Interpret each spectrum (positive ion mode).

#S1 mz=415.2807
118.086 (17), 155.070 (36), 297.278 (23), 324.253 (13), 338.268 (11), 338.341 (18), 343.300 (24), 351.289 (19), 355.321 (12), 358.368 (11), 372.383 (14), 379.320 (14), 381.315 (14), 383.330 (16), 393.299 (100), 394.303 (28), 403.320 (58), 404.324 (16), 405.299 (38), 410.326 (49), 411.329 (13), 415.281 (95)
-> Tentative composition C24H40NaO4+. Some main peaks are unassigned, so the spectrum may be mixed. It comes off at 16.2 min.

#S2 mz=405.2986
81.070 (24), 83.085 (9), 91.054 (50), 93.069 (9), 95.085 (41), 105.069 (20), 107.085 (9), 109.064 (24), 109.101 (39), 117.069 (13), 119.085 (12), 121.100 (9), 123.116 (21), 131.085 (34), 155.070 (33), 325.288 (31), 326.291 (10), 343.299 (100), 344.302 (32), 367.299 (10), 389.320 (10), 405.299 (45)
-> Formula candidates: C25H41O4+, score 0.64. Under C25H41O4+: assigned ions: 343.299 C24H39O+, 325.288 C24H37+, 155.070 C8H11O3+, 131.085 C10H11+, 123.116 C9H15+, 121.100 C9H13+, 119.085 C9H11+, 117.069 C9H9+, 109.101 C8H13+, 109.064 C7H9O+, 107.085 C8H11+, 105.069 C8H9+, 95.085 C7H11+, 93.069 C7H9+, 91.054 C7H7+, 83.085 C6H11+, 81.070 C6H9+. It comes off at 16.2 min.

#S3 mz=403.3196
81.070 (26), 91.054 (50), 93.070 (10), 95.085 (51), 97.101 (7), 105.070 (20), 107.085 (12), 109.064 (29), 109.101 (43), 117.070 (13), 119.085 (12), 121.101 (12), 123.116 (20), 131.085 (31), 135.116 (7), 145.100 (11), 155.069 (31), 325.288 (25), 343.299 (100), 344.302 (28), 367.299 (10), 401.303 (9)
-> Tentative composition C26H43O3+. A better scan would help confirm this. Confidence 0.88. It comes off at 16.3 min.
Peak formulas, by exact mass: 367.299: C26H39O+ (2 H2O lost); 343.299: C24H39O+ (C2H4O2 lost); 325.288: C24H37+ (C2H6O3 lost); 155.069: C8H11O3+; 145.100: C11H13+; 135.116: C10H15+; 131.085: C10H11+; 123.116: C9H15+; 121.101: C9H13+; 119.085: C9H11+; 117.070: C9H9+; 109.101: C8H13+; 109.064: C7H9O+; 107.085: C8H11+; 105.070: C8H9+; 97.101: C7H13+; 95.085: C7H11+; 93.070: C7H9+; 91.054: C7H7+; 81.070: C6H9+

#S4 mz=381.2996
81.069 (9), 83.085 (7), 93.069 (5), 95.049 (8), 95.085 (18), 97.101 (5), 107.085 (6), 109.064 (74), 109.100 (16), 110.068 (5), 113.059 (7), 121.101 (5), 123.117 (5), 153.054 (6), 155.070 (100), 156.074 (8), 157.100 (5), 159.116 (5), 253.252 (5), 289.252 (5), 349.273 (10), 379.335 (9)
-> Likely formula C23H40O4 ([M+H]+, ion C23H41O4+). Confidence 0.82. It comes off at 16.5 min.
Peak formulas, by exact mass: 349.273: C22H37O3+ (CH4O lost); 289.252: C20H33O+ (C3H8O3 lost); 253.252: C17H33O+ (C6H8O3 lost); 159.116: C12H15+; 157.100: C12H13+; 155.070: C8H11O3+; 153.054: C8H9O3+; 123.117: C9H15+; 121.101: C9H13+; 113.059: C6H9O2+; 109.100: C8H13+; 109.064: C7H9O+; 107.085: C8H11+; 97.101: C7H13+; 95.085: C7H11+; 95.049: C6H7O+; 93.069: C7H9+; 83.085: C6H11+; 81.069: C6H9+

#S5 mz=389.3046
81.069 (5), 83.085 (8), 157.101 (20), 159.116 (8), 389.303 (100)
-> Tentative composition C25H41O3+. Confidence 0.89. It comes off at 16.5 min.
Candidates for C25H40O3 [M+H]+, with the chance of each: 1alpha-Hydroxy-21-nor-20-oxavitamin D3, C=C1C(=CC=C2CCCC3(C)C(OCCCC(C)C)CCC23)CC(O)CC1O, p=26%; CCCCOC1CC2C(CC3C4CC=C5CC(O)CCC5(C)C4CCC23C)O1, p=9%; COC(=O)CCCCC1CCC2C3CC=C4CC(O)CCC4(C)C3CCC12C, p=8%; COC(=O)CCC(C)C1CCC2C3CC=C4CC(O)CCC4(C)C3CCC12C, p=7%; C=C1C(=CC=C2CCCC3(C)C2CCC3C(C)CCCCO)CC(O)CC1O, p=7%; none of these, p=43%
Peak formulas, by exact mass: 389.303: precursor; 159.116: C12H15+; 157.101: C12H13+; 83.085: C6H11+; 81.069: C6H9+

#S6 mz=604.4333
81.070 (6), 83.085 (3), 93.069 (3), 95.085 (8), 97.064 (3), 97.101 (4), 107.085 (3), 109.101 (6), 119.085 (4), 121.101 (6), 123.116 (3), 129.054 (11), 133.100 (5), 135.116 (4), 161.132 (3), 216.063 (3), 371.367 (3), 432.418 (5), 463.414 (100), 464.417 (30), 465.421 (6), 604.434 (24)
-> Tentative composition C32H63NO7P+. Class: Glycerophospholipids. Confidence 0.86. It comes off at 16.8 min.
Peak formulas, by exact mass: 604.434: precursor; 463.414: C30H55O3+ (C2H8NO4P lost); 432.418: C29H54NO+ (C3H9O6P lost); 133.100: C10H13+; 129.054: C6H9O3+; 121.101: C9H13+; 109.101: C8H13+; 97.101: C7H13+; 95.085: C7H11+; 81.070: C6H9+

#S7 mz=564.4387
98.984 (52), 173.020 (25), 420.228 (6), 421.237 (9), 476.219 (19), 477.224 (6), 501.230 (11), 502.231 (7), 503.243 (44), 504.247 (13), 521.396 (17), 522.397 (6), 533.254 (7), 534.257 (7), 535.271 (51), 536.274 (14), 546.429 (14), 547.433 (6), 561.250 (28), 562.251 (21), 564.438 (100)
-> Tentative composition C30H63NO6P+. It comes off at 16.8 min.

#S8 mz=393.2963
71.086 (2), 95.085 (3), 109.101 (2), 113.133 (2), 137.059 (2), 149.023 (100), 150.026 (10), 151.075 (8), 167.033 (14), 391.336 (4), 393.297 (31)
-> Likely formula C22H42O4 ([M+Na]+, ion C22H42NaO4+). It comes off at 17.0 min.

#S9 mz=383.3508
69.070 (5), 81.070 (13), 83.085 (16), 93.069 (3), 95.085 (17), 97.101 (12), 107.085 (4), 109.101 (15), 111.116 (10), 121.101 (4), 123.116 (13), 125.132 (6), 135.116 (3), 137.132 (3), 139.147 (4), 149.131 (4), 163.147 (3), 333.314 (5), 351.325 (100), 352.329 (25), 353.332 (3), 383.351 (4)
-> Likely formula C24H46O3 ([M+H]+, ion C24H47O3+). Confidence 0.85. It comes off at 17.2 min.
Peak formulas, by exact mass: 383.351: precursor; 351.325: C23H43O2+ (CH4O lost); 333.314: C23H41O+ (CH6O2 lost); 139.147: C10H19+; 125.132: C9H17+; 123.116: C9H15+; 111.116: C8H15+; 109.101: C8H13+; 97.101: C7H13+; 95.085: C7H11+; 83.085: C6H11+; 81.070: C6H9+; 69.070: C5H9+

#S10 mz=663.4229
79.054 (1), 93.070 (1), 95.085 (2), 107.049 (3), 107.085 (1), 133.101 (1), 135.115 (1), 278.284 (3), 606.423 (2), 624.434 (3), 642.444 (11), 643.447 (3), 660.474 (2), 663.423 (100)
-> Low-mass fragments fit 133.101 C10H13+, 107.085 C8H11+, 95.085 C7H11+, 93.070 C7H9+, 79.054 C6H7+. It comes off at 17.3 min.

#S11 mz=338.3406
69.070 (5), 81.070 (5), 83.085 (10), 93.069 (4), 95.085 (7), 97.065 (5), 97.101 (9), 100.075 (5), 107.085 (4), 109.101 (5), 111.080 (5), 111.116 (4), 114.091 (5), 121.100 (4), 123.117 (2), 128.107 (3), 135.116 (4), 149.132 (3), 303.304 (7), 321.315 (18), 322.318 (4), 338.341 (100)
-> Likely formula C22H43NO ([M+H]+, ion C22H44NO+). Class: Fatty Acyls. Confidence 0.96. It comes off at 17.4 min.
Peak formulas, by exact mass: 338.341: precursor; 321.315: C22H41O+ (NH3 lost); 303.304: C22H39+ (H2O + NH3 lost); 149.132: C11H17+ (C11H27NO lost); 135.116: C10H15+; 128.107: C7H14NO+; 123.117: C9H15+; 121.100: C9H13+; 114.091: C6H12NO+; 111.116: C8H15+; 111.080: C7H11O+; 109.101: C8H13+; 107.085: C8H11+; 100.075: C5H10NO+; 97.101: C7H13+; 97.065: C6H9O+; 95.085: C7H11+; 93.069: C7H9+; 83.085: C6H11+; 81.070: C6H9+; 69.070: C5H9+

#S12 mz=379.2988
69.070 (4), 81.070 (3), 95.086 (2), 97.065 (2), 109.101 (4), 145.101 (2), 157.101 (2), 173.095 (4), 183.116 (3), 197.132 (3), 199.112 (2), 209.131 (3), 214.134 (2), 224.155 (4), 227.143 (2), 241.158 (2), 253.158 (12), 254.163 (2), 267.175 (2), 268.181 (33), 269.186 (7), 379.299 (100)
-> Tentative composition C27H39O+. A better scan would help confirm this. Confidence 0.82. It comes off at 17.6 min.
Peak formulas, by exact mass: 379.299: precursor; 268.181: C19H24O+•; 267.175: C19H23O+ (C8H16 lost); 253.158: C18H21O+ (C9H18 lost); 241.158: C17H21O+ (C10H18 lost); 227.143: C16H19O+ (C11H20 lost); 224.155: C17H20+•; 209.131: C16H17+ (C11H22O lost); 199.112: C14H15O+ (C13H24 lost); 197.132: C15H17+ (C12H22O lost); 183.116: C14H15+ (C13H24O lost); 173.095: C12H13O+; 157.101: C12H13+; 145.101: C11H13+; 109.101: C8H13+; 97.065: C6H9O+; 95.086: C7H11+; 81.070: C6H9+; 69.070: C5H9+

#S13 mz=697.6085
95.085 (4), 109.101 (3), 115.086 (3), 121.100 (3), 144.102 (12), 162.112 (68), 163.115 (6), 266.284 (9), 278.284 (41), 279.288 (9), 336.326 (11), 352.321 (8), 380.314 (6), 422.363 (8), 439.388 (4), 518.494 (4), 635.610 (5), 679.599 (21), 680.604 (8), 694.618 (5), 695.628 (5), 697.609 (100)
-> Tentative composition C41H81N2O6+. Confidence 0.51. It comes off at 17.8 min.
Peak formulas, by exact mass: 697.609: precursor; 679.599: C41H79N2O5+ (H2O lost); 635.610: C40H79N2O3+ (CH2O3 lost); 518.494: C34H64NO2+ (C7H17NO4 lost); 439.388: C26H51N2O3+; 422.363: C26H48NO3+; 380.314: C23H42NO3+; 352.321: C22H42NO2+; 336.326: C22H42NO+; 278.284: C19H36N+; 266.284: C18H36N+; 162.112: C7H16NO3+; 144.102: C7H14NO2+; 115.086: C5H11N2O+; 109.101: C8H13+; 95.085: C7H11+

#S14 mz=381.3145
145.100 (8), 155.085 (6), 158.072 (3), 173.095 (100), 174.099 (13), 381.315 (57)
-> Tentative composition C27H41O+. Confidence 0.60. It comes off at 17.9 min.
Candidates for C27H40O [M+H]+, with the chance of each: CC(C)CCCC(C)C1CCC2C3=C(CCC21C)C1(C)CCC(=O)C=C1C=C3 (in silico), p=14%; none of these, p=86%
Peak formulas, by exact mass: 381.315: precursor; 173.095: C12H13O+; 155.085: C12H11+; 145.100: C11H13+

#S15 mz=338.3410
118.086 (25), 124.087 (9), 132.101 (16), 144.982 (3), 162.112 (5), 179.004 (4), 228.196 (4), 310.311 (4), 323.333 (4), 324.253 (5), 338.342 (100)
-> The ion is C22H44NO+. A better scan would help confirm this. It comes off at 18.0 min.

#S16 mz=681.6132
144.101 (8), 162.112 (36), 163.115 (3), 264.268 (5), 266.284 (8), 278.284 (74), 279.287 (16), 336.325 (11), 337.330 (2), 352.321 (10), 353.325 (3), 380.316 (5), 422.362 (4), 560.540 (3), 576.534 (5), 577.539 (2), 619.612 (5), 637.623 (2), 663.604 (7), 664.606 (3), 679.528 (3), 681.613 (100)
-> Formula candidates: C41H81N2O5+, score 0.53. If right, neutral C41H80N2O5, [M+H]+. Under C41H81N2O5+: main product ions: 663.604 C41H79N2O4+, 619.612 C40H79N2O2+, 576.534 C37H70NO3+, 422.362 C26H48NO3+, 380.316 C23H42NO3+, 352.321 C22H42NO2+, 336.325 C22H42NO+, 278.284 C19H36N+, 266.284 C18H36N+, 264.268 C18H34N+, 162.112 C7H16NO3+, 144.101 C7H14NO2+. It comes off at 18.0 min.

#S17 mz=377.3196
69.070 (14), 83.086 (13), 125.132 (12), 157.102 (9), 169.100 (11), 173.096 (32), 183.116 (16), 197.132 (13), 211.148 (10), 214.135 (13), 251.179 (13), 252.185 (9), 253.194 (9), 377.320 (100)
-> The ion is C28H41+. Class: Steroids and steroid derivatives. A better scan would help confirm this. Confidence 0.98. It comes off at 18.0 min.
Peak formulas, by exact mass: 377.320: precursor; 253.194: C19H25+ (C9H16 lost); 252.185: C19H24+•; 251.179: C19H23+ (C9H18 lost); 211.148: C16H19+ (C12H22 lost); 197.132: C15H17+ (C13H24 lost); 183.116: C14H15+ (C14H26 lost); 169.100: C13H13+; 125.132: C9H17+; 83.086: C6H11+; 69.070: C5H9+

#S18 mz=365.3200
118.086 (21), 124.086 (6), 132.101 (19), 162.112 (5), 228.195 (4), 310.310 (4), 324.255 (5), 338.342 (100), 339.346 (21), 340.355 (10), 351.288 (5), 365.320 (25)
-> Tentative composition C27H41+. A better scan would help confirm this. Some main peaks are unassigned, so the spectrum may be mixed. It comes off at 18.1 min.

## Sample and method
Organism: Discodermia (sponge)
Preparation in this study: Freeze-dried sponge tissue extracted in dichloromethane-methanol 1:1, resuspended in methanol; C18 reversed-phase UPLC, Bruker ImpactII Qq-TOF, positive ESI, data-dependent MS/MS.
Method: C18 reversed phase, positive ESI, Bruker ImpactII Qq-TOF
Setting: Solomon Islands
Material: frozen sponge tissue
Extract: dichloromethane-methanol (1:1)
Title: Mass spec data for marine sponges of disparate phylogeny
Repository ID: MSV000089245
